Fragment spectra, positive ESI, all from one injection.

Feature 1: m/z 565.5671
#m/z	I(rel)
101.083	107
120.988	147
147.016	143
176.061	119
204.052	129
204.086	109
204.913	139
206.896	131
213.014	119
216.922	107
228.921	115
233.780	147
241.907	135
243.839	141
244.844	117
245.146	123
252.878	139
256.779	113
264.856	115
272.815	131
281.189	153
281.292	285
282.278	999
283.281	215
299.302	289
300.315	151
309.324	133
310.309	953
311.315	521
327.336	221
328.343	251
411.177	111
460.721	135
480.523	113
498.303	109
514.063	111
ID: Best ion formula, uncertain: C36H73N2O2+. Much of the strong signal is not assigned to this ion. tR 606 s.

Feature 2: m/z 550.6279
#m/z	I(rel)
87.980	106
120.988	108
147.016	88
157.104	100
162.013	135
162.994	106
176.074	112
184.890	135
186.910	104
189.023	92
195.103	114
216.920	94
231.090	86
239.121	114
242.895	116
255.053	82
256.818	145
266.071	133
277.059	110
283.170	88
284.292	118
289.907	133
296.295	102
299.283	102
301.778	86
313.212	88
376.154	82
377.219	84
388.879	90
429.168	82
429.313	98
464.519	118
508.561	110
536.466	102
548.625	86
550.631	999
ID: Best ion formula, uncertain: C38H80N+. Much of the strong signal is not assigned to this ion. tR 584 s.

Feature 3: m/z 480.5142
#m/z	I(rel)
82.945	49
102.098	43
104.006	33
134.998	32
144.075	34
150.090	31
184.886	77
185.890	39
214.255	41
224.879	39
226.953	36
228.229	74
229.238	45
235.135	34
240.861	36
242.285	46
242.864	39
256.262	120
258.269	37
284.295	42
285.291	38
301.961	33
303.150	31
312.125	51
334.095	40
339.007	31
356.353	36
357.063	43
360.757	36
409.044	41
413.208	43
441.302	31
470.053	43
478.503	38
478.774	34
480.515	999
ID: Best ion formula, uncertain: C32H66NO+. tR 588 s.

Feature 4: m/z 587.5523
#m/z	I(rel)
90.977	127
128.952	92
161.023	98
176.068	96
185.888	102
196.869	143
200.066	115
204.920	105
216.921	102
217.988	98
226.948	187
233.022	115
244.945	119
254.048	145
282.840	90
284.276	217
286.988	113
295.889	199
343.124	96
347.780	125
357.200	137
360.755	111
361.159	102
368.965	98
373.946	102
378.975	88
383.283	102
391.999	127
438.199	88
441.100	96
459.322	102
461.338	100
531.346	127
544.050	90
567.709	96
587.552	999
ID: Best ion formula, uncertain: C36H72N2NaO2+. This ion alone may not settle the call. Much of the strong signal is not assigned to this ion. tR 668 s.

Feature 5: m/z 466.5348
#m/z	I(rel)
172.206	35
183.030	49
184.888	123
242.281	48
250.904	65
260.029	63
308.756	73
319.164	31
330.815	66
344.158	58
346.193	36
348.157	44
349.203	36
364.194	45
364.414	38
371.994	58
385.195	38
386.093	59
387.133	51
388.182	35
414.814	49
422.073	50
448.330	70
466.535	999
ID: Best ion formula, uncertain: C32H68N+. This scan alone may not settle the call. tR 781 s.

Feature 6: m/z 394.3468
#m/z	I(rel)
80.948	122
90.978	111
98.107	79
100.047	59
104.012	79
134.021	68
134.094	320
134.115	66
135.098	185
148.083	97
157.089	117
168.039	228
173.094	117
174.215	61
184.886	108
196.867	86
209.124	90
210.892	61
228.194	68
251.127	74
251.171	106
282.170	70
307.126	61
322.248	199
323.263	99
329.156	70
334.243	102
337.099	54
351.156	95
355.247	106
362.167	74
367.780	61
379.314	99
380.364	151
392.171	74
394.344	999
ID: Best ion formula, uncertain: C28H44N+. This spectrum alone may not be enough to confirm it. Much of the strong signal is not assigned to this ion. tR 613 s.

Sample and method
Organism or sample type: Homo sapiens
MS platform: maXis
Method: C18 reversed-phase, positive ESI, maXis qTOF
Material: mouth rinse
Title: Cross Sectional CF Sputum Samples
Tags: cystic fibrosis, sputum
